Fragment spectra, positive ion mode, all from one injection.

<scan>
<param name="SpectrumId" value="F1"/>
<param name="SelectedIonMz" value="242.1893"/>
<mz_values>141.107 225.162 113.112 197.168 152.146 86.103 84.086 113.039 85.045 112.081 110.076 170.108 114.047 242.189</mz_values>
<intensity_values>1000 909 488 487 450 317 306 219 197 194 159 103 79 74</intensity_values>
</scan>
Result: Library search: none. Formula: undetermined. Mass differences fit NH3 to 225.162, CH3NO to 197.168. Observed at 66 s.

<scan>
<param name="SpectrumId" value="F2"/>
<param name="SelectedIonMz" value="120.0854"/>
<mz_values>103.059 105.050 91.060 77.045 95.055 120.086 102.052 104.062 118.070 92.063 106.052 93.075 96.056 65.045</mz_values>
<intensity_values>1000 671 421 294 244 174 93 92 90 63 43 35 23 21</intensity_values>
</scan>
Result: Best ion formula, uncertain: C5H14NS+. This spectrum alone may not be enough to confirm it. Some main peaks are unassigned, so the spectrum may be mixed. Observed at 60 s.

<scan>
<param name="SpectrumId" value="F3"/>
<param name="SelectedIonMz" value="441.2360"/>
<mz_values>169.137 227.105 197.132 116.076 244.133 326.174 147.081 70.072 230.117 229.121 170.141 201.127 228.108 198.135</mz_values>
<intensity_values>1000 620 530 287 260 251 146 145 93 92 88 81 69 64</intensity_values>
<label>"" "" "C15H17+" "" "C15H18NO2+" "" "C10H11O+" "" "C14H16NO2+" "C15H17O2+" "" "C14H17O+" "" ""</label>
</scan>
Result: C20H33N4O7+; most likely C20H32N4O7 as [M+H]+. No structure assigned. Observed at 158 s.
Ranked candidates for C20H32N4O7 [M+H]+: CC(C)C(NC(=O)C1CCCN1)C(=O)NC(CCC(=O)O)C(=O)N1CCCC1C(=O)O (in silico) 0.14; something else 0.86

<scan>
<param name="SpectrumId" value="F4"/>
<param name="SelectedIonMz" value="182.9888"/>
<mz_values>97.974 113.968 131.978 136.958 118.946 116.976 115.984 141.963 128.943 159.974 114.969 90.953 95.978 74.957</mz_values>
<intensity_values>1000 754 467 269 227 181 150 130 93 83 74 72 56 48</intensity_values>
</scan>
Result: Likely inorganic or metal-containing ion. Observed at 8 s.

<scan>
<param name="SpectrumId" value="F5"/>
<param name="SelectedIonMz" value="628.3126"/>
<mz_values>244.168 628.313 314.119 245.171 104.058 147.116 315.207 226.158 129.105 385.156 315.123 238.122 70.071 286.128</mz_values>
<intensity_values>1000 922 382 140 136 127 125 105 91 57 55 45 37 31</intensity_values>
<label>"" "precursor" "" "" "" "C11H15+" "C19H27N2O2+" "C16H20N+" "" "C16H25N4O5S+" "" "" "" ""</label>
</scan>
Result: C27H46N7O8S+; most likely C27H45N7O8S as [M+H]+. No structure assigned. Observed at 162 s.
Ranked candidates for C27H45N7O8S [M+H]+: CSCCC(NC(=O)C(C)NC(=O)C1CCC(=O)N1)C(=O)NC(C)C(=O)N1CCCC1C(=O)NC(CCCCN)C(=O)O (in silico) 0.19; something else 0.81

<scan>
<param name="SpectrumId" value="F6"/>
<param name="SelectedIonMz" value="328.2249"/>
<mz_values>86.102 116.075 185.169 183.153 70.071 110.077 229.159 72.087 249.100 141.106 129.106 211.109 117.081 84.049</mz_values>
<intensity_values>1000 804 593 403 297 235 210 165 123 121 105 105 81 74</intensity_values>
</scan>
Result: Best ion formula, uncertain: C16H30N3O4+. Some main peaks are unassigned, so the spectrum may be mixed. Observed at 170 s.

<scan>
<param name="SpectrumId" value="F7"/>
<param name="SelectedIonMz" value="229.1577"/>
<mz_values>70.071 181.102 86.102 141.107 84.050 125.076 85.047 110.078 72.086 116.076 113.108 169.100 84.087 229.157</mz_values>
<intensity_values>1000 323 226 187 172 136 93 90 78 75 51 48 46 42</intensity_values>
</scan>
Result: Composition C16H21O+; not identified further. May be an in-source fragment. Some main peaks are unassigned, so the spectrum may be mixed. Observed at 64 s.

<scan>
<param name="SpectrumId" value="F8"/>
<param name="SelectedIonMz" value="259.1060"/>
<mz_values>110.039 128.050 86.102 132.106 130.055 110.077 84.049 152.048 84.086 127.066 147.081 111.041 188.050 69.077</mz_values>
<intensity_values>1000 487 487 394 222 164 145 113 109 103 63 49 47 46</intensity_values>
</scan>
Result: Best ion formula, uncertain: C9H15N4O5+. Some main peaks are unassigned, so the spectrum may be mixed. Observed at 46 s.

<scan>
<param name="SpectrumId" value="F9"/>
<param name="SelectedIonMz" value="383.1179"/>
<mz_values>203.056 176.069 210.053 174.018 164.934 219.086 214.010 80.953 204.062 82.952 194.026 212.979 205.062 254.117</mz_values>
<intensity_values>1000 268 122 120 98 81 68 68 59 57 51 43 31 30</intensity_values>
<label>"C8H11O6+" "" "" "" "" "C9H15O6+" "" "" "" "" "" "" "" ""</label>
</scan>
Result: Best ion formula, uncertain: C12H24NaO12+. This scan alone may not settle the call. Observed at 26 s.

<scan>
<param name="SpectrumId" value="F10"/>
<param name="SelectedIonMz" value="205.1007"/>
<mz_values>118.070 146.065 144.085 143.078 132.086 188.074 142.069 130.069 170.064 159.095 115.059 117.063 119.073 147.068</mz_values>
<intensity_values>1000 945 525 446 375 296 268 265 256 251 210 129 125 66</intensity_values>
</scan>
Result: C11H13N2O2+; most likely C11H12N2O2 as [M+H]+. No structure assigned. Some main peaks are unassigned, so the spectrum may be mixed. Observed at 98 s.

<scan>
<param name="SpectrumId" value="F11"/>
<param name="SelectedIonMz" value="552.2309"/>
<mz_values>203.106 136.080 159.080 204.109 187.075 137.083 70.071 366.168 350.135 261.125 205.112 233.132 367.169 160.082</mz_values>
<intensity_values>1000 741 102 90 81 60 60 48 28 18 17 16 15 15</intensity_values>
<label>"C13H15O2+" "" "C11H11O+" "" "C12H11O2+" "" "" "" "" "" "" "" "" ""</label>
</scan>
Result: [M+H]+ of C24H33N5O10; a weak lead is CC(NC(=O)C(N)CC(=O)O)C(=O)NC(Cc1ccc(O)cc1)C(=O)N1CCCC1C(=O)NC(CO)C(=O)O or something close to it. Class: Polypeptides. Observed at 157 s.
Ranked candidates for C24H33N5O10 [M+H]+: CC(NC(=O)C(N)CC(=O)O)C(=O)NC(Cc1ccc(O)cc1)C(=O)N1CCCC1C(=O)NC(CO)C(=O)O 0.55; something else 0.45

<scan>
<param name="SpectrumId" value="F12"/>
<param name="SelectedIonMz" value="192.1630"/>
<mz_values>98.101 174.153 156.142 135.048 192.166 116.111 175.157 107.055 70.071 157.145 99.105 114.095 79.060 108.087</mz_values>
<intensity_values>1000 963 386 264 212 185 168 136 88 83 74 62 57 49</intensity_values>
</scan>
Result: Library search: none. Formula: undetermined. Mass differences fit H2O to 174.153, 2 H2O to 156.142. Observed at 26 s.

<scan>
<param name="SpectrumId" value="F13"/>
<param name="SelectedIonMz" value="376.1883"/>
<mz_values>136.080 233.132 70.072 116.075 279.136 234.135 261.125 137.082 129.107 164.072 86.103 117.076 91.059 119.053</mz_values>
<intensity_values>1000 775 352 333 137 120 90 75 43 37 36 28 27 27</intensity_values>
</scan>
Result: Composition C19H26N3O5+; not identified further. Some main peaks are unassigned, so the spectrum may be mixed. Observed at 161 s.

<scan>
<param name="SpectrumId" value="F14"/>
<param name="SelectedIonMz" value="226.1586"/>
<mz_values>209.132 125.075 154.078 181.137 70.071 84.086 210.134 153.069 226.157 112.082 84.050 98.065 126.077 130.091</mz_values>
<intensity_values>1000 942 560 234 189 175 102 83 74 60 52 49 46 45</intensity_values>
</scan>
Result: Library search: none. Formula: undetermined. Mass differences fit NH3 to 209.132, CH3NO to 181.137. Observed at 54 s.

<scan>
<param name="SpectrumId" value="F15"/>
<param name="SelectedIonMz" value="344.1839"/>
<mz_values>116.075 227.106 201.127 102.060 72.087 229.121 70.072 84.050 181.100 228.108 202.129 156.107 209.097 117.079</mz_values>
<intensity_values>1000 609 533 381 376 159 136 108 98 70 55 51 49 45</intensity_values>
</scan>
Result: Best ion formula, uncertain: C15H26N3O6+. Some main peaks are unassigned, so the spectrum may be mixed. Observed at 63 s.

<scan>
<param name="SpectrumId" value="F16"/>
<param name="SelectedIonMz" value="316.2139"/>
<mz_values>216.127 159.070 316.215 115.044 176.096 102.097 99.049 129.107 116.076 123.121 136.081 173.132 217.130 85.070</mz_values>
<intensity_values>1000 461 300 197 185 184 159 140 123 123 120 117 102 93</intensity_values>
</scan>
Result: Best ion formula, uncertain: C16H30NO5+. Some main peaks are unassigned, so the spectrum may be mixed. Observed at 165 s.

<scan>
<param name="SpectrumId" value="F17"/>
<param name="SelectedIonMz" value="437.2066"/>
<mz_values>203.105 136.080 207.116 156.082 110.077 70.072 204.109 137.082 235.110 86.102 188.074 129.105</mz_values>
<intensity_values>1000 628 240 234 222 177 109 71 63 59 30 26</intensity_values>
<label>"" "" "C16H15+" "C11H10N+" "" "" "" "" "" "" "" ""</label>
</scan>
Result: C20H29N4O7+; most likely C20H28N4O7 as [M+H]+. No structure assigned. Class: Polypeptides. This scan alone may not settle the call. Observed at 68 s.
Ranked candidates for C20H28N4O7 [M+H]+: CC(NC(=O)C(N)Cc1ccc(O)cc1)C(=O)N1CCCC1C(=O)NC(CO)C(=O)O (in silico) 0.12; CC(N)C(=O)NC(Cc1ccc(O)cc1)C(=O)N1CCCC1C(=O)NC(CO)C(=O)O (in silico) 0.03; something else 0.85

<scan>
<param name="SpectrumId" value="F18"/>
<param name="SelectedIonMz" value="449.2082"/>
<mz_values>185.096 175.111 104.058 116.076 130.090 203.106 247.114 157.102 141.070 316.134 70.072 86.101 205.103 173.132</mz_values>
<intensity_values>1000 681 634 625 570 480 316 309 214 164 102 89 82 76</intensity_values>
<label>"C13H13O+" "C12H15O+" "" "" "" "C13H15O2+" "C15H19OS+" "C12H13+" "C11H9+" "C13H22N3O4S+" "" "" "C13H17S+" "C13H17+"</label>
</scan>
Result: [M+H]+ of C18H32N4O7S; a weak lead is CSCCC(NC(=O)C(NC(=O)C(N)C(C)O)C(C)O)C(=O)N1CCCC1C(=O)O or something close to it. Observed at 166 s.
Ranked candidates for C18H32N4O7S [M+H]+: CSCCC(NC(=O)C(NC(=O)C(N)C(C)O)C(C)O)C(=O)N1CCCC1C(=O)O 0.70; something else 0.30

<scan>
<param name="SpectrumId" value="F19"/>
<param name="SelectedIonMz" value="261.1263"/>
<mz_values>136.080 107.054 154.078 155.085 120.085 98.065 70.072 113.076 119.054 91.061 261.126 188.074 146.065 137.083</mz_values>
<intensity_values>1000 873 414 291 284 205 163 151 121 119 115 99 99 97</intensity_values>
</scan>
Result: Best ion formula, uncertain: C14H17N2O3+. This scan alone may not settle the call. Some main peaks are unassigned, so the spectrum may be mixed. Observed at 168 s.

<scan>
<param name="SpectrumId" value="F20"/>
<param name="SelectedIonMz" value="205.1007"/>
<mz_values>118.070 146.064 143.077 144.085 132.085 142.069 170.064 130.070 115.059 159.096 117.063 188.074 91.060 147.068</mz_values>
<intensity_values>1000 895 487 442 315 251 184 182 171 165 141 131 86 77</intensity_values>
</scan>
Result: Composition C11H13N2O2+; not identified further. Some main peaks are unassigned, so the spectrum may be mixed. Observed at 140 s.

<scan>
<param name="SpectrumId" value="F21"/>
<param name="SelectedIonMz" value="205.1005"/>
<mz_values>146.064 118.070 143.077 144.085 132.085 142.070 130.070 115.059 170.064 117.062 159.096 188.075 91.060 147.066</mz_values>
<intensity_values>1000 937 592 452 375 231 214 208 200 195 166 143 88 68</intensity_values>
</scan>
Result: C11H13N2O2+; most likely C11H12N2O2 as [M+H]+. No structure assigned. Some main peaks are unassigned, so the spectrum may be mixed. Observed at 64 s.

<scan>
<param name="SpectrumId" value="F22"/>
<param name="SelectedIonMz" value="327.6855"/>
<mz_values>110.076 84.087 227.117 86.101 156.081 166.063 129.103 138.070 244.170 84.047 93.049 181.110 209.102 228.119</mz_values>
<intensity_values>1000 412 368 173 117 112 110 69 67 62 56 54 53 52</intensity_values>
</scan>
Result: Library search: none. Formula: undetermined. Observed at 155 s.

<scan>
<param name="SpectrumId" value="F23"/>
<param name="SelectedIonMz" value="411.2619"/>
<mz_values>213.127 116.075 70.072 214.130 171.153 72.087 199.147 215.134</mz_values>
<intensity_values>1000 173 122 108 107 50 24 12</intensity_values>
<label>"C15H17O+" "" "" "" "" "" "" ""</label>
</scan>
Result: [M+H]+ of C20H34N4O5; a weak lead is CC(C)C(N)C(=O)NC(C(=O)N1CCCC1C(=O)N1CCCC1C(=O)O)C(C)C or something close to it. This scan alone may not settle the call. Observed at 164 s.
Ranked candidates for C20H34N4O5 [M+H]+: CC(C)C(N)C(=O)NC(C(=O)N1CCCC1C(=O)N1CCCC1C(=O)O)C(C)C 0.65; something else 0.35

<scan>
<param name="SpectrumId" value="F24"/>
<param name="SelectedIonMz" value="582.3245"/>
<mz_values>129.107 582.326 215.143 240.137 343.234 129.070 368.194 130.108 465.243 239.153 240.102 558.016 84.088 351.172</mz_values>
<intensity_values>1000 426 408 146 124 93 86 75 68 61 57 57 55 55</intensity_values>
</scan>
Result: C26H44N7O8+; most likely C26H43N7O8 as [M+H]+. No structure assigned. Observed at 150 s.

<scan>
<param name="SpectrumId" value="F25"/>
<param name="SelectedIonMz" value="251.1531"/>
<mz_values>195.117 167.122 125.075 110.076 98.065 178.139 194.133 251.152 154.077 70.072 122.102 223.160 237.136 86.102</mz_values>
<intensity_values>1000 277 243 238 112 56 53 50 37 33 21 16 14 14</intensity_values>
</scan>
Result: Best ion formula, uncertain: C12H19N4O2+. This scan alone may not settle the call. Some main peaks are unassigned, so the spectrum may be mixed. Observed at 59 s.

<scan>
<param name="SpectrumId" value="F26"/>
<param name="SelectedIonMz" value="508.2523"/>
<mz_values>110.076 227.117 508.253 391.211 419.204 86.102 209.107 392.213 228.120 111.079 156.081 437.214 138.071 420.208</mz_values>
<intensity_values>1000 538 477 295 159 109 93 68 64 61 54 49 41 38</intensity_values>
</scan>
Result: C22H34N7O7+; most likely C22H33N7O7 as [M+H]+. No structure assigned. Observed at 169 s.

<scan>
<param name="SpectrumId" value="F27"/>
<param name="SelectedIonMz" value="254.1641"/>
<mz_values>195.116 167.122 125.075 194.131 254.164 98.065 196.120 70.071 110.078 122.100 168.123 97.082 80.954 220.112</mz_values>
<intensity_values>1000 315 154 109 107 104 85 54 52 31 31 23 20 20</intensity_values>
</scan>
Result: Best ion formula, uncertain: C11H20N5O2+. This scan alone may not settle the call. Some main peaks are unassigned, so the spectrum may be mixed. Observed at 31 s.

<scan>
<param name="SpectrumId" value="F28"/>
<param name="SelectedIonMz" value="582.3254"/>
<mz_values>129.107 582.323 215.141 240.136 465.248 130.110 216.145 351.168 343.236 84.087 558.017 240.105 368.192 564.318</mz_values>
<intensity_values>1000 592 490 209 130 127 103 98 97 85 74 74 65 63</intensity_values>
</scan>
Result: C26H44N7O8+; most likely C26H43N7O8 as [M+H]+. No structure assigned. Observed at 74 s.

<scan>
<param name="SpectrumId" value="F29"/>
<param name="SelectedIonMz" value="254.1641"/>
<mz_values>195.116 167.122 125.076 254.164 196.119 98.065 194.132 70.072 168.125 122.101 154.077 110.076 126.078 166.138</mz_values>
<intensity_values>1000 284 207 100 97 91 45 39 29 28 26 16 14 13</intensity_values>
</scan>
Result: Best ion formula, uncertain: C11H20N5O2+. This scan alone may not settle the call. Some main peaks are unassigned, so the spectrum may be mixed. Observed at 58 s.

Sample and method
Sample origin: Staphylococcus aureus
Mass spectrometer: maXis
Preparation in this study: Untargeted reversed-phase C18 HRLC-MS/MS on a maXis instrument.
Method: RP-C18 untargeted HRLC-MS/MS, maXis
Medium: CA-MHB
Title: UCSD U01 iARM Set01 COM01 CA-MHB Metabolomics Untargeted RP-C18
